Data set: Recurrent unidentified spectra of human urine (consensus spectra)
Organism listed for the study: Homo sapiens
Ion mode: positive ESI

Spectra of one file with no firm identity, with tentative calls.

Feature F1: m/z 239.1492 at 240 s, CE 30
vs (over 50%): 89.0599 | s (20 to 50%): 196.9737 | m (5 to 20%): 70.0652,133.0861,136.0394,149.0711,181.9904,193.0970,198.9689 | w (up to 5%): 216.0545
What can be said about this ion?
Tentatively pentaethylene glycol, OCCOCCOCCOCCOCCO or a related isomer (C10H22O6, [M+H]+). Class: Organooxygen compounds.
Peak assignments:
133.0861: C6H13O3+
89.0599: C4H9O2+
Structure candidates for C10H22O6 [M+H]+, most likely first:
0.43 pentaethylene glycol, OCCOCCOCCOCCOCCO
0.57 none of these

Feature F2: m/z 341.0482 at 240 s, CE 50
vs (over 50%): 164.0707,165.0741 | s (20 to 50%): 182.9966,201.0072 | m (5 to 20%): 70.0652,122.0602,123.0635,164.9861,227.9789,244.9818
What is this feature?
By mass alone: 122.0602 C7H8NO+, 70.0652 C4H8N+.

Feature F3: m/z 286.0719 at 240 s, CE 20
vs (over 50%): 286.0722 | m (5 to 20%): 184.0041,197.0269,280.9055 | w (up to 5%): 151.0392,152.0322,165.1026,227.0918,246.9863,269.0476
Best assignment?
No annotation.

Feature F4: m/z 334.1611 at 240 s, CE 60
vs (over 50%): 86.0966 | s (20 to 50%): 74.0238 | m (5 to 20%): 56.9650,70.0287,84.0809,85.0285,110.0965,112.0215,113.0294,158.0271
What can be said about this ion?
Likely formula C13H23N3O7 ([M+H]+, ion C13H24N3O7+). This scan alone may not settle the call.
Peak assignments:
110.0965: C7H12N+
86.0966: C5H12N+
85.0285: C4H5O2+
84.0809: C5H10N+
74.0238: C2H4NO2+
70.0287: C3H4NO+
Structure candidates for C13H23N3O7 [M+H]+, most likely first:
0.09 Ile-Asp-Ser, CCC(C)C(N)C(=O)NC(CC(=O)O)C(=O)NC(CO)C(=O)O
0.08 Leu-Asp-Ser, CC(C)CC(N)C(=O)NC(CC(=O)O)C(=O)NC(CO)C(=O)O
0.05 Asp-Ile-Ser, CCC(C)C(NC(=O)C(N)CC(=O)O)C(=O)NC(CO)C(=O)O
0.04 Asp-Leu-Ser, CC(C)CC(NC(=O)C(N)CC(=O)O)C(=O)NC(CO)C(=O)O
0.74 none of these

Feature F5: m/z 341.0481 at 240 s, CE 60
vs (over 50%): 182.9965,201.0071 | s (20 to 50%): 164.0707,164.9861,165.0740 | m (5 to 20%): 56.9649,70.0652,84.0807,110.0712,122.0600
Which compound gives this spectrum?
By mass alone: 122.0600 C7H8NO+, 110.0712 C5H8N3+, 84.0807 C5H10N+, 70.0652 C4H8N+.

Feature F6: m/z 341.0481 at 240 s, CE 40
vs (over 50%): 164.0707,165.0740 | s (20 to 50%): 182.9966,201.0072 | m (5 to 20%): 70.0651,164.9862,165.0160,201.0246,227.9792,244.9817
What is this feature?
Mass differences fit C6H8O6 to 165.0160. By mass alone: 70.0651 C4H8N+.

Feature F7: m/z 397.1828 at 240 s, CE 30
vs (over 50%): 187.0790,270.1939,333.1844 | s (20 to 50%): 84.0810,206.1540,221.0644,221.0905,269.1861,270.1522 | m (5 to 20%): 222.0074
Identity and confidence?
Tentative composition C16H33N2O5S2+.
Peak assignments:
333.1844: C15H29N2O4S+ (CH4OS lost)
270.1522: C14H24NO2S+
269.1861: C14H25N2O3+
206.1540: C13H20NO+
187.0790: C9H15O2S+
84.0810: C5H10N+

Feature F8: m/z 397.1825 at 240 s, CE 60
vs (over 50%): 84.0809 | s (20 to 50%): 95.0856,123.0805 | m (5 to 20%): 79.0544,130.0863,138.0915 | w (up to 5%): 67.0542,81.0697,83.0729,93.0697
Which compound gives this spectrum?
Tentative composition C16H33N2O5S2+. This scan alone may not settle the call.
Peak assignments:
138.0915: C8H12NO+
130.0863: C6H12NO2+
123.0805: C8H11O+
95.0856: C7H11+
84.0809: C5H10N+
81.0697: C6H9+
79.0544: C6H7+
67.0542: C5H7+

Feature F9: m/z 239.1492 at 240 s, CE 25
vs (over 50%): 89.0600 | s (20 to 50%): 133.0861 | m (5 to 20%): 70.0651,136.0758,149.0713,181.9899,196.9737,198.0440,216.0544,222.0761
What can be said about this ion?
Tentatively pentaethylene glycol, OCCOCCOCCOCCOCCO or a related isomer (C10H22O6, [M+H]+). Class: Organooxygen compounds.
Peak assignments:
133.0861: C6H13O3+
89.0600: C4H9O2+
Structure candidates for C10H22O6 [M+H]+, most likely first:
0.43 pentaethylene glycol, OCCOCCOCCOCCOCCO
0.57 none of these

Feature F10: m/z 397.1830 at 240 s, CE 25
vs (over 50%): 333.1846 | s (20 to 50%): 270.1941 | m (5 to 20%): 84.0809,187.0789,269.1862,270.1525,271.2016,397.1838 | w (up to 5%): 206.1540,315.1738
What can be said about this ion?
Tentative composition C16H33N2O5S2+.
Peak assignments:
397.1838: C16H33N2O5S2+ (precursor)
333.1846: C15H29N2O4S+ (CH4OS lost)
271.2016: C14H27N2O3+
270.1525: C14H24NO2S+
269.1862: C14H25N2O3+
187.0789: C9H15O2S+
84.0809: C5H10N+

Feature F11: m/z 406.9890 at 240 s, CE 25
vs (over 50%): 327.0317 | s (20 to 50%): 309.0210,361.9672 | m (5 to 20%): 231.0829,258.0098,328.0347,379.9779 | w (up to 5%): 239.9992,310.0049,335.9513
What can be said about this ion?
Reads as iron adduct ion (FeC16H15O7S+).

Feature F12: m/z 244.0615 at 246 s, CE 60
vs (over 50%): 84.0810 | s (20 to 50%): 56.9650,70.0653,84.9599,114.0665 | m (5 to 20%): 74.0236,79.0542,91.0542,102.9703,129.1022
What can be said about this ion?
Tentative composition C8H15NNaO4S+. This scan alone may not settle the call.
Peak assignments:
91.0542: C7H7+
84.0810: C5H10N+
79.0542: C6H7+
74.0236: C2H4NO2+
70.0653: C4H8N+
Structure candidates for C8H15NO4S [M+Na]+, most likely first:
0.17 N-Acetyl-S-(2-hydroxypropyl)-cysteine, CC(=O)NC(CSCC(C)O)C(=O)O
0.05 N-Acetyl-S- (3-hydroxypropyl)-cysteine, CC(=O)NC(CSCCCO)C(=O)O
0.78 none of these

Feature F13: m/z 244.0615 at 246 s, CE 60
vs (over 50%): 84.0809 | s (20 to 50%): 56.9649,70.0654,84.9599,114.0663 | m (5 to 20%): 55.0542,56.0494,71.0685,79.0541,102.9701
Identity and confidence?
Tentative composition C8H15NNaO4S+. This scan alone may not settle the call.
Peak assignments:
84.0809: C5H10N+
79.0541: C6H7+
70.0654: C4H8N+
56.0494: C3H6N+
55.0542: C4H7+
Structure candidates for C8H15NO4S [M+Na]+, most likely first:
0.17 N-Acetyl-S-(2-hydroxypropyl)-cysteine, CC(=O)NC(CSCC(C)O)C(=O)O
0.05 N-Acetyl-S- (3-hydroxypropyl)-cysteine, CC(=O)NC(CSCCCO)C(=O)O
0.78 none of these

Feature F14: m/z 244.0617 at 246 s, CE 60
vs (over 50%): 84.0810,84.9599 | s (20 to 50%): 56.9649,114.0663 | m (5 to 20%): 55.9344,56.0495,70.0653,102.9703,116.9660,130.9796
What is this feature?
Tentative composition C8H15NNaO4S+. This scan alone may not settle the call.
Peak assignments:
130.9796: C4H3O3S+
84.0810: C5H10N+
70.0653: C4H8N+
56.0495: C3H6N+
Structure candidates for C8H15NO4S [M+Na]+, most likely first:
0.17 N-Acetyl-S-(2-hydroxypropyl)-cysteine, CC(=O)NC(CSCC(C)O)C(=O)O
0.05 N-Acetyl-S- (3-hydroxypropyl)-cysteine, CC(=O)NC(CSCCCO)C(=O)O
0.78 none of these

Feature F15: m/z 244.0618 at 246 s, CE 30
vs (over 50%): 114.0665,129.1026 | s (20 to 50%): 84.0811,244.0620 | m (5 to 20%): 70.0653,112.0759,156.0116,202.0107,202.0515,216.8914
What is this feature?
Ion formula C8H15NNaO4S+; adduct and structure open.

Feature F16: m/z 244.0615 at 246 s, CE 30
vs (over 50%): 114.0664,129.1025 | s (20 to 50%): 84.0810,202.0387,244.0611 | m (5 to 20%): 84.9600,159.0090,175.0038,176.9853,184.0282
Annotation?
Ion formula C8H15NNaO4S+; adduct and structure open.

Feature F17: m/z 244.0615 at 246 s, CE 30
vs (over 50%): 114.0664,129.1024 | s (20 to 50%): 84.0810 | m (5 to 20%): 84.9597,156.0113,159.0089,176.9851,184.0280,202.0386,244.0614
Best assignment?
Ion formula C8H15NNaO4S+; adduct and structure open.

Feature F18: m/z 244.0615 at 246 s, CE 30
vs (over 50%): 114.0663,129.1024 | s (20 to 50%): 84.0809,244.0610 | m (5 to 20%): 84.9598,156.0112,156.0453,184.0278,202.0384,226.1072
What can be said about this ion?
Ion formula C8H15NNaO4S+; adduct and structure open.

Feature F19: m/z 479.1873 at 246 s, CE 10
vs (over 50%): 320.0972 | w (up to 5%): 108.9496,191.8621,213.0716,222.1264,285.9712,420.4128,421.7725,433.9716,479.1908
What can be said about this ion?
Candidate ion formulas, none certain: C19H31N2O12+ (48% of fragment height).

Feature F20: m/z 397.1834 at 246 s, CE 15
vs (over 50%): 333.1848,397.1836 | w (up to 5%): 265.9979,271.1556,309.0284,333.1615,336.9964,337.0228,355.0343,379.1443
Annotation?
Tentative composition C16H33N2O5S2+. This scan alone may not settle the call.
Peak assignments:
397.1836: C16H33N2O5S2+ (precursor)
333.1848: C15H29N2O4S+ (CH4OS lost)
271.1556: C15H27S2+

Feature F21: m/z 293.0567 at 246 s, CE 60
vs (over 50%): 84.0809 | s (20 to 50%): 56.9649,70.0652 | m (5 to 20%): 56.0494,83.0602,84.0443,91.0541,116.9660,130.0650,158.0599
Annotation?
By mass alone: 91.0541 C7H7+, 84.0809 C5H10N+, 84.0443 C4H6NO+, 83.0602 C4H7N2+, 70.0652 C4H8N+, 56.0494 C3H6N+. Possible markers: 84.0809 (lysine or pipecolate immonium), 70.0652 (proline immonium).

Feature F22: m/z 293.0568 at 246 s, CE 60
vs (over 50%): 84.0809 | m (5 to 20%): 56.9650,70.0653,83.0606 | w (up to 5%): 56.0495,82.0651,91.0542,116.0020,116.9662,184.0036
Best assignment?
By mass alone: 84.0809 C5H10N+, 83.0606 C4H7N2+, 70.0653 C4H8N+. Possible markers: 84.0809 (lysine or pipecolate immonium).

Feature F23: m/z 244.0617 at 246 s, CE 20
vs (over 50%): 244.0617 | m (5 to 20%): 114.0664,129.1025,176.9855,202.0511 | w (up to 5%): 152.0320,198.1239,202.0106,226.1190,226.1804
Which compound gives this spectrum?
Ion formula C8H15NNaO4S+; adduct and structure open.

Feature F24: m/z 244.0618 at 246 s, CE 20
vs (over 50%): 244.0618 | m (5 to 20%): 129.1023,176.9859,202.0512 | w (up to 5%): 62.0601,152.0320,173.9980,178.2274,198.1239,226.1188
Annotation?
Ion formula C8H15NNaO4S+; adduct and structure open. This scan alone may not settle the call.

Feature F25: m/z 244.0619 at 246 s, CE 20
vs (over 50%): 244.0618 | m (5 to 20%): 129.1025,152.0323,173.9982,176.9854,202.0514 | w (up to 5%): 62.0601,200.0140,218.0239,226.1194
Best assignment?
Ion formula C8H15NNaO4S+; adduct and structure open. This scan alone may not settle the call.

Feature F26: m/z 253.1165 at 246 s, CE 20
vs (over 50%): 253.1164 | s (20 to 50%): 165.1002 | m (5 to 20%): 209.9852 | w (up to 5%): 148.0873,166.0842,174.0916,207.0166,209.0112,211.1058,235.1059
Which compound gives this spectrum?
Tentatively N,N'-Diacetyl-lysine, CC(=O)NCCCCC(NC(C)=O)C(=O)O (C10H18N2O4, [M+Na]+). Class: Carboxylic acids and derivatives. This scan alone may not settle the call.
Peak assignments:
253.1164: C10H18N2NaO4+ (precursor)
235.1059: C10H16N2NaO3+ (H2O lost)
211.1058: C8H16N2NaO3+ (C2H2O lost)
166.0842: C7H13NNaO2+ (C3H5NO2 lost)
165.1002: C7H14N2NaO+ (C3H4O3 lost)
Structure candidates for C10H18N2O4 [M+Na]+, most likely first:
0.50 N,N'-Diacetyl-lysine, CC(=O)NCCCCC(NC(C)=O)C(=O)O
0.50 none of these

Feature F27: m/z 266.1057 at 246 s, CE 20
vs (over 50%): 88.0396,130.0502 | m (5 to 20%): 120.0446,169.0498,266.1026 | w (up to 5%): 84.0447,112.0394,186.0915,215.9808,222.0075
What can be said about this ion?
Candidate ion formulas, none certain: C10H20NO5S+ (66% of fragment height). If right, neutral C10H19NO5S, [M+H]+. If C10H20NO5S+: peaks explained: 169.0498 C8H9O4+, 130.0502 C5H8NO3+, 120.0446 C7H6NO+, 112.0394 C5H6NO2+, 88.0396 C3H6NO2+, 84.0447 C4H6NO+.

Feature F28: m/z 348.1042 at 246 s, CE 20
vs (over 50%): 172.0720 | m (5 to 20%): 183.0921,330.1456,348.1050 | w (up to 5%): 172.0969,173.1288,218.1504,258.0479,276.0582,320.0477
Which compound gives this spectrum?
Tentative composition C12H18N3O9+.
Peak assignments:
348.1050: C12H18N3O9+ (precursor)
172.0720: C6H10N3O3+
Structure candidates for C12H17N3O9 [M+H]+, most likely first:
0.35 Cc1ncc([N+](=O)[O-])n1CCOC1OC(C(=O)O)C(O)C(O)C1O
0.65 none of these

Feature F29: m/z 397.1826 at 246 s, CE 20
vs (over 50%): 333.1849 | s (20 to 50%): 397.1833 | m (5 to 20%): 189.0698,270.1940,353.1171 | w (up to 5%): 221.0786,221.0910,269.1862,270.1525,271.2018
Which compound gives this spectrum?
Tentative composition C16H33N2O5S2+.
Peak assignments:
397.1833: C16H33N2O5S2+ (precursor)
333.1849: C15H29N2O4S+ (CH4OS lost)
269.1862: C14H25N2O3+

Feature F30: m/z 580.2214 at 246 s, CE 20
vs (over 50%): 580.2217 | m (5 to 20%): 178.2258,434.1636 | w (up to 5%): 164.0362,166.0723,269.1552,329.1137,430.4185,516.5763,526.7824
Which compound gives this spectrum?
Mass differences fit C6H10O4 to 434.1636. By mass alone: 166.0723 C6H8N5O+.
